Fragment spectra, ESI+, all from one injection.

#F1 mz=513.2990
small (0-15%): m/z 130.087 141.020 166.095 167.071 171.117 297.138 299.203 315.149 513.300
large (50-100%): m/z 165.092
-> Low-mass fragments fit 171.117 C13H15+, 130.087 C6H12NO2+. No confident formula. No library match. Eluted at 4.6 min.

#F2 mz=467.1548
small (0-15%): m/z 209.128 210.123 214.920 232.928 250.941 292.126 351.233 369.243 405.262
large (50-100%): m/z 291.121 [C14H20NaO5+]
-> Ion formula probably C20H28NaO11+. A better scan would help confirm this. Estimated probability 0.83. Eluted at 4.7 min.

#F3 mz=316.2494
small (0-15%): m/z 99.045 144.102 [C7H14NO2+] 232.926 250.936 257.178
medium (15-50%): m/z 98.986 105.033 [C7H5O+] 149.060 [C9H9O2+] 316.247 [C17H34NO4+ precursor]
large (50-100%): m/z 85.028 [C4H5O2+]
-> The ion is C17H34NO4+. Class: Fatty Acyls. A better scan would help confirm this. Estimated probability 0.98. Eluted at 4.8 min.

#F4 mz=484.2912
small (0-15%): m/z 145.099 159.117 [C12H15+] 173.132 [C13H17+] 215.178 216.181 309.210
medium (15-50%): m/z 141.018 [C6H5O4+] 256.215
large (50-100%): m/z 255.212 [C19H27+] 273.223
-> Likely Androsterone glucuronide, CC12CCC3C(CCC4CC(OC5OC(C(=O)O)C(O)C(O)C5O)CCC43C)C1CCC2=O or a close isomer (C25H38O8, [M+NH4]+). A better scan would help confirm this. Estimated probability 0.74. Eluted at 4.8 min.
Chance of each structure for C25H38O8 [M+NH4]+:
Androsterone glucuronide, CC12CCC3C(CCC4CC(OC5OC(C(=O)O)C(O)C(O)C5O)CCC43C)C1CCC2=O: 0.74
5alpha-dihydrotestosterone 17-O-(beta-glucuronate), CC12CCC(=O)CC1CCC1C2CCC2(C)C(OC3OC(C(=O)O)C(O)C(O)C3O)CCC12: 0.06
CC12CCC3C(CCC4CC(OC(=O)C5OC(O)C(O)C(O)C5O)CCC43C)C1CCC2=O: 0.04
CC12CCC3C(CCC4CC(OC(=O)C(O)C(O)C(O)C(O)C=O)CCC43C)C1CCC2=O: 0.03
none of these: 0.13

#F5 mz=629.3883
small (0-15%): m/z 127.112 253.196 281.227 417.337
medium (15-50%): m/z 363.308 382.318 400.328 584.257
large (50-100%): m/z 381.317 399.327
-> Ion formula probably C33H57O11+. A better scan would help confirm this. Eluted at 4.8 min.

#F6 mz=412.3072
small (0-15%): m/z 145.102 [C11H13+] 171.118 [C13H15+] 213.164 [C16H21+] 231.139 233.157 323.238 [C23H31O+ loss of H11NO4] 359.261 360.261
medium (15-50%): m/z 342.254
large (50-100%): m/z 341.248 [C23H33O2+ loss of H9NO3]
-> Likely Norcholic acid, CC(CC(=O)O)C1CCC2C3C(O)CC4CC(O)CCC4(C)C3CC(O)C12C or a close isomer (C23H38O5, [M+NH4]+). Class: Steroids and steroid derivatives. A better scan would help confirm this. Estimated probability 0.85. Eluted at 4.8 min.
Chance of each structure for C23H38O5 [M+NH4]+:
Norcholic acid, CC(CC(=O)O)C1CCC2C3C(O)CC4CC(O)CCC4(C)C3CC(O)C12C: 0.48
CC(CCC(=O)O)C1CCC2C1C(O)CC1C2C(O)CC2CC(O)CCC21C: 0.07
CC(CCC(=O)O)C1CCC2C3C(O)CC4CC(O)CCC4C3CC(O)C12C: 0.05
Noravicholic acid, CC(CC(=O)O)C1C(O)CC2C3C(O)CC4CC(O)CCC4(C)C3CCC21C: 0.04
CC(CCC(=O)O)C1C(O)CC2C1CCC1C2C(O)CC2CC(O)CCC21C: 0.04
none of these: 0.32

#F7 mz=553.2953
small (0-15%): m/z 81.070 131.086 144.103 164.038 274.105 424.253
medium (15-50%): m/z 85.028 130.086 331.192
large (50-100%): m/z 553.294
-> Mass differences fit C5H7NO3 to 424.253. Low-mass fragments fit 144.103 C7H14NO2+, 85.028 C4H5O2+, 81.070 C6H9+. No confident formula. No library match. Eluted at 5.0 min.

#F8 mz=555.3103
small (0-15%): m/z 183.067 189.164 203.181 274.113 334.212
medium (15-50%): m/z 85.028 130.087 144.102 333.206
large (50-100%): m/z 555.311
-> Low-mass fragments fit 144.102 C7H14NO2+, 130.087 C6H12NO2+, 85.028 C4H5O2+. No confident formula. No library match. Eluted at 5.2 min.

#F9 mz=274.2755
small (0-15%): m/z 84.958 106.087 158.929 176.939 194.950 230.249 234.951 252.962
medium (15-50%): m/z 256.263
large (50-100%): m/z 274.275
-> The ion is C16H36NO2+. Eluted at 5.3 min.

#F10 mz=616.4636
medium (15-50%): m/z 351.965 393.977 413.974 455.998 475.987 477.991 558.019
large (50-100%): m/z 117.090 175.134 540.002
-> The ion is C30H66NO11+. Much of the strong signal is not assigned to this ion. Eluted at 5.6 min.

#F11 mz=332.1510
small (0-15%): m/z 150.064 158.930 232.932 250.939
medium (15-50%): m/z 105.034 [C7H5O+ benzoyl]
large (50-100%): m/z 149.061 [C9H9O2+]
-> Likely Diethylene glycol dibenzoate, O=C(OCCOCCOC(=O)c1ccccc1)c1ccccc1 (C18H18O5, [M+NH4]+). Estimated probability 0.87. Eluted at 6.0 min.
Chance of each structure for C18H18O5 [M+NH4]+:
Diethylene glycol dibenzoate, O=C(OCCOCCOC(=O)c1ccccc1)c1ccccc1: 0.87
1-(1-benzoyloxyethoxy)ethyl benzoate, CC(OC(=O)c1ccccc1)OC(C)OC(=O)c1ccccc1: 0.04
none of these: 0.09

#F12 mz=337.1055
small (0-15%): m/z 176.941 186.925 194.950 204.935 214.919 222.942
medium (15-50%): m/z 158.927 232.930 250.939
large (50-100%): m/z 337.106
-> Ion formula probably C18H18NaO5+. A better scan would help confirm this. Eluted at 6.0 min.

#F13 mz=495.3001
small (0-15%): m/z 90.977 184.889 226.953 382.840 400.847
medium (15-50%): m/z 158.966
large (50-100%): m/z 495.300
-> The ion is C29H45NaO3P+. Another ion of the same compound would help confirm this. Eluted at 9.3 min.

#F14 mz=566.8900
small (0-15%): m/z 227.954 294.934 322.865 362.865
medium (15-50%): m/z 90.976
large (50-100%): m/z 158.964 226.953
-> Reads as inorganic or metal-containing ion. Estimated probability 0.80. Eluted at 9.4 min.

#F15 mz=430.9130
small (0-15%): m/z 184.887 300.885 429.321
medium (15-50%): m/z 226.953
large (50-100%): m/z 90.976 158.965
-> Reads as salt cluster ion (C6H6O12Na7+). Estimated probability 0.84. Eluted at 9.9 min.

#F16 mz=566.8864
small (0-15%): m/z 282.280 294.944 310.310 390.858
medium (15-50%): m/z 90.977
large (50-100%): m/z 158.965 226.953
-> Reads as inorganic or metal-containing ion. Estimated probability 0.80. Eluted at 10.0 min.

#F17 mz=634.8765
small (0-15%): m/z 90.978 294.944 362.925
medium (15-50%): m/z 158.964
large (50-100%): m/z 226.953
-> Reads as inorganic or metal-containing ion. Estimated probability 0.80. Eluted at 10.1 min.

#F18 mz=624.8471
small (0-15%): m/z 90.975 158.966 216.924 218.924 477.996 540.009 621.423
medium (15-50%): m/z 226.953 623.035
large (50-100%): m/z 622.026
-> Reads as inorganic or metal-containing ion. A better scan would help confirm this. Estimated probability 0.66. Eluted at 10.2 min.

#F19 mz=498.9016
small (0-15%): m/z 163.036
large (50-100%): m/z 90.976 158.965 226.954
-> Reads as salt cluster ion (C7H3O10F6Na6+). Estimated probability 0.96. Eluted at 10.3 min.

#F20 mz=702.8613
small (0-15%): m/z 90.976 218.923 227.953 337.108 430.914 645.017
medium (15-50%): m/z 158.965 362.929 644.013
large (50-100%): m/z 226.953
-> Reads as salt cluster ion (C7H14O21P2Na9+). Estimated probability 0.82. Eluted at 10.4 min.

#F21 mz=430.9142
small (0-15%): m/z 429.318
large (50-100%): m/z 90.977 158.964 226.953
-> Reads as inorganic or metal-containing ion. Estimated probability 0.80. Eluted at 10.5 min.

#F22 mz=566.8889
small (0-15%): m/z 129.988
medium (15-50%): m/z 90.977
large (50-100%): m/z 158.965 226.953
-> Reads as inorganic or metal-containing ion. Estimated probability 0.80. Eluted at 10.5 min.

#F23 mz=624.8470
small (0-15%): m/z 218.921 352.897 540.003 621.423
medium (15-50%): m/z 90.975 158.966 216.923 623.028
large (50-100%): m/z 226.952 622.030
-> Reads as inorganic or metal-containing ion. A better scan would help confirm this. Estimated probability 0.78. Eluted at 10.5 min.

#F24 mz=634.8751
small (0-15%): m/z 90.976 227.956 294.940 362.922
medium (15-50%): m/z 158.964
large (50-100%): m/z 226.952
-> Reads as inorganic or metal-containing ion. Estimated probability 0.80. Eluted at 10.6 min.

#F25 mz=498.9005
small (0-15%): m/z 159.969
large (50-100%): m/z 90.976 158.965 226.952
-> Reads as salt cluster ion (C7H3O10F6Na6+). Estimated probability 0.96. Eluted at 10.8 min.

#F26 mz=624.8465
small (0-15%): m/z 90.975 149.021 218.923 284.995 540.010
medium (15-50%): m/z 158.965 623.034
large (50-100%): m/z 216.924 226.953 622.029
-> Reads as inorganic or metal-containing ion. A better scan would help confirm this. Estimated probability 0.75. Eluted at 10.9 min.

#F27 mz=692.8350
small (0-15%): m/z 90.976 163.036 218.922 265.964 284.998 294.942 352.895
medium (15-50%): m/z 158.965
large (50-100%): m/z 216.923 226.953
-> Reads as inorganic or metal-containing ion. Estimated probability 0.80. Eluted at 10.9 min.

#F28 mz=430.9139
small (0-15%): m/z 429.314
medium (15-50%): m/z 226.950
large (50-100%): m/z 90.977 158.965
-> Reads as inorganic or metal-containing ion. Estimated probability 0.80. Eluted at 11.0 min.

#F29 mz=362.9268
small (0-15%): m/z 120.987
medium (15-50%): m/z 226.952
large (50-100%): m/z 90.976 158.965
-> Reads as inorganic or metal-containing ion. Estimated probability 0.80. Eluted at 11.0 min.

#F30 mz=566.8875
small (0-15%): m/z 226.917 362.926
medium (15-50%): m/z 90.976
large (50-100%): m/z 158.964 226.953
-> Reads as inorganic or metal-containing ion. Estimated probability 0.80. Eluted at 11.0 min.

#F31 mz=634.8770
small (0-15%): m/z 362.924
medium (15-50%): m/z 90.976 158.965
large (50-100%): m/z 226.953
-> Reads as inorganic or metal-containing ion. Estimated probability 0.80. Eluted at 11.1 min.

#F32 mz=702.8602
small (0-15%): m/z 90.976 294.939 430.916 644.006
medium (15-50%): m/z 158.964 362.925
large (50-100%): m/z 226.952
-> Reads as salt cluster ion (C7H14O21P2Na9+). Estimated probability 0.82. Eluted at 11.2 min.

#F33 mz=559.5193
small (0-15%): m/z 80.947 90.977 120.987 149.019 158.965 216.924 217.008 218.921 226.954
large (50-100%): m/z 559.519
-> Reads as inorganic or metal-containing ion. Estimated probability 0.80. Eluted at 11.4 min.

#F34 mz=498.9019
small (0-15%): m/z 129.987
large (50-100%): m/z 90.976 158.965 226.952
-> Reads as salt cluster ion (C7H3O10F6Na6+). Estimated probability 0.96. Eluted at 11.4 min.

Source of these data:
Organism: Homo sapiens
Mass spectrometer: impact
Study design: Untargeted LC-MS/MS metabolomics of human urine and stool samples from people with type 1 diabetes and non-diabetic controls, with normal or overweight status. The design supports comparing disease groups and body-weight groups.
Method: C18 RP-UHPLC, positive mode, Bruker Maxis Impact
Material: Urine
Clinical group: type 1 diabetes
Study: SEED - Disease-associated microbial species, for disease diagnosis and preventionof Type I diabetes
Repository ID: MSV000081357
